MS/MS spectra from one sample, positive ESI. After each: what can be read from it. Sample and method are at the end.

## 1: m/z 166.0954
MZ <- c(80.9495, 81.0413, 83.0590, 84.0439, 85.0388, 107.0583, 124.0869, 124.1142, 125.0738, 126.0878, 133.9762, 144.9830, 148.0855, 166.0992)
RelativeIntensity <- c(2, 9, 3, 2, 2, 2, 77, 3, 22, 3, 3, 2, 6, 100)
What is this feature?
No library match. Tentative formulas, best first: C6H13N3NaO+ (64% of fragment height). Retention 9.2 min.

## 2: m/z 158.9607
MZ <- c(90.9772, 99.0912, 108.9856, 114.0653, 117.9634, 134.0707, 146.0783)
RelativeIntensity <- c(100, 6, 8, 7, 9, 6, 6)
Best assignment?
Likely inorganic or metal-containing ion. Retention 9.2 min.

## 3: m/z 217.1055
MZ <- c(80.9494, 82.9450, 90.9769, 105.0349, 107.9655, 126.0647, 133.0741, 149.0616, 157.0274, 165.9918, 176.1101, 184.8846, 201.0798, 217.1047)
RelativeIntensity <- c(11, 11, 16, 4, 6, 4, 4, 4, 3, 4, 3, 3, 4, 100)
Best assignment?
Likely inorganic or metal-containing ion. This scan alone may not settle the call. Retention 9.2 min.

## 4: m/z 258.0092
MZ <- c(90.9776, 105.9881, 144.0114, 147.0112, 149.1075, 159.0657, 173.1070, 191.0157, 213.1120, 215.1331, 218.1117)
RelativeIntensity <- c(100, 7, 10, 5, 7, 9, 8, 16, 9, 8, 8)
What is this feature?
Likely inorganic or metal-containing ion. Retention 9.3 min.

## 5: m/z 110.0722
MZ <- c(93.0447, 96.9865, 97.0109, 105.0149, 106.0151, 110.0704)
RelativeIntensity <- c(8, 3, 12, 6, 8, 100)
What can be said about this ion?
C5H8N3+; most likely C5H7N3 as [M+H]+. No structure assigned. Retention 9.3 min.

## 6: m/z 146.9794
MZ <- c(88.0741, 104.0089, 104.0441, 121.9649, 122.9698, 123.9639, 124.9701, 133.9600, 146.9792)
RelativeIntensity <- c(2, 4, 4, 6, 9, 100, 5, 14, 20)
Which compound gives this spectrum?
Likely inorganic or metal-containing ion. Retention 9.3 min.

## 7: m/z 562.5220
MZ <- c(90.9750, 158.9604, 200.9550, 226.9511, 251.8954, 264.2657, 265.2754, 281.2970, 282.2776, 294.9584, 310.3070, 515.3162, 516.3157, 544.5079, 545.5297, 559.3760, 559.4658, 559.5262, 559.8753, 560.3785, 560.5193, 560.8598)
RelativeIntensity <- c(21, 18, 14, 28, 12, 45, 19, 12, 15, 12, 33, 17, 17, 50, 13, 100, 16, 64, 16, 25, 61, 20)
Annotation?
Composition C36H68NO3+; not identified further. This scan alone may not settle the call. Some main peaks are unassigned, so the spectrum may be mixed. Retention 9.4 min.

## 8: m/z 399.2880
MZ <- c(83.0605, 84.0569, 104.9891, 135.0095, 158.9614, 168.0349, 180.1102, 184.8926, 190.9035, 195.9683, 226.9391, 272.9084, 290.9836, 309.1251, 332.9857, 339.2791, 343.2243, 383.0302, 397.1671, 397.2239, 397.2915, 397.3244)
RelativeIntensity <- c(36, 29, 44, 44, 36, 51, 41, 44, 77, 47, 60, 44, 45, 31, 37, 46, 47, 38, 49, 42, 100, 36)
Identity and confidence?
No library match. Formula: undetermined. Precursor loses C4H8 to 343.2243. Fragments with one fitting formula: 83.0605 C4H7N2+. Retention 9.4 min.

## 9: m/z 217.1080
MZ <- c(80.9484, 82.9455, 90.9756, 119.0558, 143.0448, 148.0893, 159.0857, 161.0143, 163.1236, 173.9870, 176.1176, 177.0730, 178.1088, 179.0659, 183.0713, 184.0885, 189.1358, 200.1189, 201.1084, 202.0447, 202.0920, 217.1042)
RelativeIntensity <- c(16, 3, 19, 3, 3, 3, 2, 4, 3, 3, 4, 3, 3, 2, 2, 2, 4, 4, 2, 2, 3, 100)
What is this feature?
Likely inorganic or metal-containing ion. This scan alone may not settle the call. Retention 9.4 min.

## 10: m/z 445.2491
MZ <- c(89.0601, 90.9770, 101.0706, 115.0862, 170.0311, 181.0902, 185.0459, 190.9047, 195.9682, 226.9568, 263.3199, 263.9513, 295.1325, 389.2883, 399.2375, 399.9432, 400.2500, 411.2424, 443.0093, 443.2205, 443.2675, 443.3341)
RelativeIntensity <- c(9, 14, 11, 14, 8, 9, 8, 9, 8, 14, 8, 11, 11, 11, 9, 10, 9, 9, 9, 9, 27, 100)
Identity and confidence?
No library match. Formula: undetermined. Fragments with one fitting formula: 115.0862 C5H11N2O+, 101.0706 C4H9N2O+, 89.0601 C4H9O2+. Retention 9.4 min.

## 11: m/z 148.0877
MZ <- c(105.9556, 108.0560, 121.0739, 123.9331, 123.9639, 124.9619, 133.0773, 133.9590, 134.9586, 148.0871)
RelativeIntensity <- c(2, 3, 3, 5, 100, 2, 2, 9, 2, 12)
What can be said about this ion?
Tentative composition C8H10N3+. This ion alone may not settle the call. Some main peaks are unassigned, so the spectrum may be mixed. Retention 9.5 min.

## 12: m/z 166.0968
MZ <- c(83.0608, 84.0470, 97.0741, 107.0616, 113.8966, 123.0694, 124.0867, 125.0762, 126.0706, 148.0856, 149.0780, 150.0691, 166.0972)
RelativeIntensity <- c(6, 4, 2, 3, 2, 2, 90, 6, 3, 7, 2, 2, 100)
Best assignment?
C8H12N3O+; most likely C8H11N3O as [M+H]+. No structure assigned. This scan alone may not settle the call. Retention 9.5 min.
Peak assignments: 83.0608: C4H7N2+; 124.0867: C6H10N3+; 166.0972: precursor

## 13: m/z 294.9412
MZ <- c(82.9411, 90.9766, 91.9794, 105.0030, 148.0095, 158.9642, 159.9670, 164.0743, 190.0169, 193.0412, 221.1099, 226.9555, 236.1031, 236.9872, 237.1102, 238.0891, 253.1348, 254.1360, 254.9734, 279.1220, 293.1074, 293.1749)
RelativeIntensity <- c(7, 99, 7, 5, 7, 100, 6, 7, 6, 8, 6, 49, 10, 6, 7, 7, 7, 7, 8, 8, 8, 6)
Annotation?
Reads as salt cluster ion (C4O4F6Na3+). Retention 9.6 min.

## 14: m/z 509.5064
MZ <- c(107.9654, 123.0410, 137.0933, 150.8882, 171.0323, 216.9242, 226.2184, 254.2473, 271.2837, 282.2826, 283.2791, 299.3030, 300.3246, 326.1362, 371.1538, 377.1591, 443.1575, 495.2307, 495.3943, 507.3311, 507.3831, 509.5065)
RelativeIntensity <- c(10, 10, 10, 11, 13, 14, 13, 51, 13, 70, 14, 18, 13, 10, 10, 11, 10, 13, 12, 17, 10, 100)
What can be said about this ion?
Tentative composition C32H65N2O2+. This scan alone may not settle the call. Some main peaks are unassigned, so the spectrum may be mixed. Retention 9.6 min.

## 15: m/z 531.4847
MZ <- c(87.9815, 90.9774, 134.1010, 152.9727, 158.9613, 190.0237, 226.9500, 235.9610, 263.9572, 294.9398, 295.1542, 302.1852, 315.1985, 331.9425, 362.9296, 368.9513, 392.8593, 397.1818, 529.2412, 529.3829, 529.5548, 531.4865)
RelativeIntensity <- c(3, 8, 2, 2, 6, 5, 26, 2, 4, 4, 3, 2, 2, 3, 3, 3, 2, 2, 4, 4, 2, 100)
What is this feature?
Composition C32H64N2NaO2+; not identified further. This ion alone may not settle the call. Retention 9.6 min.

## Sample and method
Organism: Homo sapiens
MS platform: impact
Method: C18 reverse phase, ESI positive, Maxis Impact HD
Clinical group: healthy
Extract: ethanol-water (9:1)
Time: day 18
Material: feces
Title: Malawi Legume Study
Accession: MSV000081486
